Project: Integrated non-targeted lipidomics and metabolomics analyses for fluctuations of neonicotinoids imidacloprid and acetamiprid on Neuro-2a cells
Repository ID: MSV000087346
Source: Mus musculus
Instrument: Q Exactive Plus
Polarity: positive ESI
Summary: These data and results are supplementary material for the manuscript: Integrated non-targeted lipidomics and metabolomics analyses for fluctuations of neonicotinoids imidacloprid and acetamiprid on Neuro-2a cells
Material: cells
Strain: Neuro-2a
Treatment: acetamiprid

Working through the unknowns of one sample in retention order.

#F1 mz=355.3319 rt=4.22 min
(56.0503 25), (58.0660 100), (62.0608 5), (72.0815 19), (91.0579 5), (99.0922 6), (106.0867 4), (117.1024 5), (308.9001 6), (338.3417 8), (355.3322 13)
Formula candidates: C21H43N2O2+, score 0.61. If right, neutral C21H42N2O2, [M+H]+. Under C21H43N2O2+: fragments: 117.1024 C5H13N2O+, 106.0867 C4H12NO2+, 99.0922 C5H11N2+, 72.0815 C4H10N+, 62.0608 C2H8NO+, 58.0660 C3H8N+, 56.0503 C3H6N+.

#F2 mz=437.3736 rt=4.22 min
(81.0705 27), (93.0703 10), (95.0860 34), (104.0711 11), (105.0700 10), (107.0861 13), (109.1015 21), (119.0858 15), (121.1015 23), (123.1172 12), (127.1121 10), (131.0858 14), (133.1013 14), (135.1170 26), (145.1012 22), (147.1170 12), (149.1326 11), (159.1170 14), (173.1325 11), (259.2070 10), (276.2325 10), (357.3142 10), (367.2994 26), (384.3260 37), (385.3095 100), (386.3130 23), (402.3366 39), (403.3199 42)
Neutral losses: H2O + NH3 to 402.3366. Small ions: 173.1325 C13H17+, 159.1170 C12H15+, 149.1326 C11H17+, 147.1170 C11H15+, 145.1012 C11H13+, 135.1170 C10H15+, 133.1013 C10H13+, 131.0858 C10H11+, 127.1121 C8H15O+, 123.1172 C9H15+, 121.1015 C9H13+, 119.0858 C9H11+, 109.1015 C8H13+, 107.0861 C8H11+, 105.0700 C8H9+, 104.0711 C4H10NO2+, 95.0860 C7H11+, 93.0703 C7H9+, 81.0705 C6H9+.

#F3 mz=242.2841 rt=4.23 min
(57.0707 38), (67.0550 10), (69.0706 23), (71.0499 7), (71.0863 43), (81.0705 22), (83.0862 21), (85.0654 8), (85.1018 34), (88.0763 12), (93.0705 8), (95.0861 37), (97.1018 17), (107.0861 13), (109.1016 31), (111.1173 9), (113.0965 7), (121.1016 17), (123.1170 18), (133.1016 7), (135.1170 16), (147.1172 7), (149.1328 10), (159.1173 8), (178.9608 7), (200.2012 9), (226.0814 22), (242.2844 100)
C16H36N+; most likely C16H32 as [M+NH4]+. No structure assigned.

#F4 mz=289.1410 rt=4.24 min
(81.0706 10) [C6H9+], (83.0864 9) [C6H11+], (93.0703 10) [C7H9+], (95.0861 18) [C7H11+], (98.9847 13), (105.0704 9) [C8H9+], (106.0866 11), (107.0860 16) [C8H11+], (109.1017 15) [C8H13+], (119.0858 13) [C9H11+], (121.1015 12) [C9H13+], (125.0002 17), (133.1015 11) [C10H13+], (135.1170 11) [C10H15+], (147.1168 14) [C11H15+], (149.1332 11) [C11H17+], (159.1172 9) [C12H15+], (161.1328 13) [C12H17+], (162.9734 12), (163.1117 14) [C11H15O+], (177.1280 12) [C12H17O+], (189.0908 12) [C12H13O2+], (243.1752 9), (261.2217 13), (267.0591 13), (271.1704 13), (271.2047 12), (289.1407 100) [C15H22NaO4+ (precursor)]
C15H22NaO4+; most likely C15H22O4 as [M+Na]+. No structure assigned.

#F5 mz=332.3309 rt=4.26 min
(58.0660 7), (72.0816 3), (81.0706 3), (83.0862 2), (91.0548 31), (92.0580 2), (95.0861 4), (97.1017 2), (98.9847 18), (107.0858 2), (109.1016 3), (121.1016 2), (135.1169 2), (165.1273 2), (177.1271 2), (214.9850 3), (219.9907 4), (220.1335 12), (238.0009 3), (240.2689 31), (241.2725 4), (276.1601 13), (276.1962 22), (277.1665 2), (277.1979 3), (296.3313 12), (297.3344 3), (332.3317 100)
[M]+ of C23H42N; a weak lead is Benzyl-dimethyl-tetradecylammonium, CCCCCCCCCCCCCC[N+](C)(C)Cc1ccccc1 or something close to it.

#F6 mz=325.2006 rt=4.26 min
(57.0707 5) [C4H9+], (95.0860 5) [C7H11+], (98.9847 7), (181.0499 6) [C9H9O4+], (209.1173 100) [C12H17O3+], (210.1208 12), (233.0363 6), (237.1123 90) [C13H17O4+ loss of C5H12O], (238.1156 10), (265.1801 6) [C16H25O3+ loss of C2H4O2], (267.2683 39), (269.1385 5) [C14H21O5+ loss of C4H8]
C18H29O5+; most likely C18H28O5 as [M+H]+. No structure assigned.

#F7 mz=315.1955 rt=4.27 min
(58.0653 11), (76.0757 5), (95.0861 5) [C7H11+], (109.1016 4) [C8H13+], (133.1013 5) [C10H13+], (161.9697 5), (187.1119 100) [C13H15O+], (188.1152 12), (199.1121 6) [C14H15O+], (227.1430 7) [C16H19O+ loss of C4H8O2], (269.1901 10) [C19H25O+ loss of CH2O2], (269.2679 18), (283.2607 5), (315.1964 40) [C20H27O3+ (precursor)]
Tentatively CC(C)c1ccc2c(c1)C(=O)CC1C(C)(C(=O)O)CCCC21C (C20H26O3, [M+H]+). Likely class: Prenol lipids.
Ranked candidates for C20H26O3 [M+H]+: CC(C)c1ccc2c(c1)C(=O)CC1C(C)(C(=O)O)CCCC21C 0.51 | not listed 0.49

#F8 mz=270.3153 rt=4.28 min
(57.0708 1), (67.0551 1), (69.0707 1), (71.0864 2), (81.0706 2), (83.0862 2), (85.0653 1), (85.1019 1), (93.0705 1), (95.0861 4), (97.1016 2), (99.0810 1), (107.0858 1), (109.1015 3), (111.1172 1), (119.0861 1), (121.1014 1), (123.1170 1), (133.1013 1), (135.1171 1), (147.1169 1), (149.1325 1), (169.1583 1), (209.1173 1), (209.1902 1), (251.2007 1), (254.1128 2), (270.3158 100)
Ion formula C18H40N+; adduct and structure open. May be an in-source fragment.

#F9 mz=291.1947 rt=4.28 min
(249.1850 100) [C16H25O2+ loss of C2H2O], (250.1884 15), (291.1953 27) [C18H27O3+ (precursor)]
[M+H]+ of C18H26O3; a weak lead is Octinoxate, CCCCC(CC)COC(=O)C=Cc1ccc(OC)cc1 or something close to it.
Ranked candidates for C18H26O3 [M+H]+: Octinoxate, CCCCC(CC)COC(=O)C=Cc1ccc(OC)cc1 0.48 | not listed 0.52

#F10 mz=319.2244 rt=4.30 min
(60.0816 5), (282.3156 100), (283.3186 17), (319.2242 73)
Ion formula C18H32NaO3+; adduct and structure open. This ion alone may not settle the call.

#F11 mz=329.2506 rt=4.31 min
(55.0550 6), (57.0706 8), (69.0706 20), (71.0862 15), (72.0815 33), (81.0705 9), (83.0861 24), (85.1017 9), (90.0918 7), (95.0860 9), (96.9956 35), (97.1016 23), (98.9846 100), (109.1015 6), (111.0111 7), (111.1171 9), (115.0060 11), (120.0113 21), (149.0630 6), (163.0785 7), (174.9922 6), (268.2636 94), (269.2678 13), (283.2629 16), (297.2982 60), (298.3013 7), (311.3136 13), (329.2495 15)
Small ions: 111.1171 C8H15+, 109.1015 C8H13+, 97.1016 C7H13+, 95.0860 C7H11+, 90.0918 C4H12NO+, 85.1017 C6H13+, 83.0861 C6H11+, 81.0705 C6H9+, 72.0815 C4H10N+, 71.0862 C5H11+, 69.0706 C5H9+, 57.0706 C4H9+, 55.0550 C4H7+.

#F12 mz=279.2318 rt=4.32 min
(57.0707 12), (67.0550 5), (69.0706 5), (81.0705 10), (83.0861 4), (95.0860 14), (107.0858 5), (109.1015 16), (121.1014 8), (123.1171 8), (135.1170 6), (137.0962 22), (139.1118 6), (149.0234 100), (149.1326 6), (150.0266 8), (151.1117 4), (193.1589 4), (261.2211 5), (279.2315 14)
Ion formula C18H31O2+; adduct and structure open. Some main peaks are unassigned, so the spectrum may be mixed.

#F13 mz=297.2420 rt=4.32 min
(57.0707 14) [C4H9+], (69.0706 10) [C5H9+], (71.0863 9) [C5H11+], (81.0705 13) [C6H9+], (83.0861 10) [C6H11+], (85.1017 10) [C6H13+], (95.0860 21) [C7H11+], (97.1016 11) [C7H13+], (107.0861 6) [C8H11+], (109.1015 45) [C8H13+], (111.1172 10) [C8H15+], (121.1015 12) [C9H13+], (123.1170 17) [C9H15+], (127.1120 21) [C8H15O+], (135.1170 13) [C10H15+], (137.0963 16) [C9H13O+], (137.1325 8) [C10H17+], (139.1117 8) [C9H15O+], (149.1325 15) [C11H17+], (171.0140 23), (203.1792 7) [C15H23+ loss of C3H10O3], (212.0945 6), (213.1022 100), (214.1058 13), (223.0816 24), (239.2367 13) [C16H31O+ loss of C2H2O2], (261.2206 6), (279.2320 22) [C18H31O2+ loss of H2O]
C18H33O3+; most likely C18H32O3 as [M+H]+. No structure assigned.

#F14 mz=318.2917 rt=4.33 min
(282.3156 57) [C19H40N+ loss of HCl], (283.3188 10), (318.2920 100) [C19H41ClN+ (precursor)]
Ion formula probably C19H41ClN+.

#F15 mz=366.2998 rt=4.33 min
(81.0707 9) [C6H9+], (83.0863 10) [C6H11+], (93.0704 7) [C7H9+], (95.0860 19) [C7H11+], (97.1015 10) [C7H13+], (107.0859 17) [C8H11+], (109.1015 42) [C8H13+], (121.1014 15) [C9H13+], (123.1170 36) [C9H15+], (127.1120 8) [C8H15O+], (135.1171 11) [C10H15+], (147.1166 7) [C11H15+], (149.1326 92) [C11H17+], (150.1362 8), (220.1692 15), (221.1538 9) [C14H21O2+], (257.2266 19) [C19H29+], (275.2364 17), (285.2213 32) [C20H29O+ loss of C2H11NO2], (286.2244 8), (303.2318 82) [C20H31O2+ loss of C2H9NO], (304.2356 17), (321.2421 8), (323.1304 9), (325.1451 42), (342.1608 10), (343.1566 100), (344.1596 20)
C22H40NO3+; most likely C22H36O3 as [M+NH4]+. No structure assigned. Likely class: Prenol lipids.

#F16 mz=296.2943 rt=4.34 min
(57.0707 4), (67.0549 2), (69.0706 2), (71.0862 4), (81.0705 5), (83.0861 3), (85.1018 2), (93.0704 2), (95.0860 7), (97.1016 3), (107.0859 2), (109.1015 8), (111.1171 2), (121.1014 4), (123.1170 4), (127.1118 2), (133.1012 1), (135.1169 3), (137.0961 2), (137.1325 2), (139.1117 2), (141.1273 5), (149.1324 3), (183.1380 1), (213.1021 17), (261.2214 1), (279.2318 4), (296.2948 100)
Small ions: 137.1325 C10H17+, 127.1118 C8H15O+, 123.1170 C9H15+, 111.1171 C8H15+, 109.1015 C8H13+, 97.1016 C7H13+, 95.0860 C7H11+, 93.0704 C7H9+, 85.1018 C6H13+, 83.0861 C6H11+, 81.0705 C6H9+, 71.0862 C5H11+, 69.0706 C5H9+, 67.0549 C5H7+, 57.0707 C4H9+.

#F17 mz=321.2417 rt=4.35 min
(57.0707 7) [C4H9+], (69.0706 12) [C5H9+], (71.0863 7) [C5H11+], (81.0706 11) [C6H9+], (83.0862 13) [C6H11+], (93.0705 10) [C7H9+], (95.0861 22) [C7H11+], (97.1017 12) [C7H13+], (107.0859 22) [C8H11+], (109.1016 37) [C8H13+], (111.1171 6) [C8H15+], (121.1014 19) [C9H13+], (123.1171 37) [C9H15+], (135.1169 19) [C10H15+], (137.1328 6) [C10H17+], (147.1167 12) [C11H15+], (149.1327 95) [C11H17+], (150.1359 9), (181.1222 6) [C11H17O2+], (257.2263 12) [C19H29+ loss of CH2O2 + H2O], (274.8550 8), (282.3158 100), (283.3189 23), (284.3232 9), (285.2216 14) [C20H29O+ loss of 2 H2O], (299.0621 21), (303.2325 20) [C20H31O2+ loss of H2O], (321.2414 40) [C20H33O3+ (precursor)]
C20H33O3+; most likely C20H32O3 as [M+H]+. No structure assigned.

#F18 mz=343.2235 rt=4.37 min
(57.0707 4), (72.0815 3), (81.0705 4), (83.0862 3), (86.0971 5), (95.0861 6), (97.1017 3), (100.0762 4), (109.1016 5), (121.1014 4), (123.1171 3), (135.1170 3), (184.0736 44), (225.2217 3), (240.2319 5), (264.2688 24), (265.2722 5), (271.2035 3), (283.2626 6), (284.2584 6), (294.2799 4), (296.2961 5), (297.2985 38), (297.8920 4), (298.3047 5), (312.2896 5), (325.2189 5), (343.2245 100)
Small ions: 135.1170 C10H15+, 123.1171 C9H15+, 121.1014 C9H13+, 109.1016 C8H13+, 100.0762 C5H10NO+, 97.1017 C7H13+, 95.0861 C7H11+, 86.0971 C5H12N+, 83.0862 C6H11+, 81.0705 C6H9+, 72.0815 C4H10N+, 57.0707 C4H9+.

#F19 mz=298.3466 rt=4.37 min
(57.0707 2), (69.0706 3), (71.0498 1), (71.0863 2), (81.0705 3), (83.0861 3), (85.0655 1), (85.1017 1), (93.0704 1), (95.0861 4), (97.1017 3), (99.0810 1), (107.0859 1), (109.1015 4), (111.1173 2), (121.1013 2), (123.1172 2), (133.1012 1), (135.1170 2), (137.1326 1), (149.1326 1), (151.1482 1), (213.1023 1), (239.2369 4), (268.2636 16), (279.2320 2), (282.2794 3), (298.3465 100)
Small ions: 97.1017 C7H13+, 95.0861 C7H11+, 93.0704 C7H9+, 85.1017 C6H13+, 85.0655 C5H9O+, 83.0861 C6H11+, 81.0705 C6H9+, 71.0863 C5H11+, 71.0498 C4H7O+, 69.0706 C5H9+, 57.0707 C4H9+.
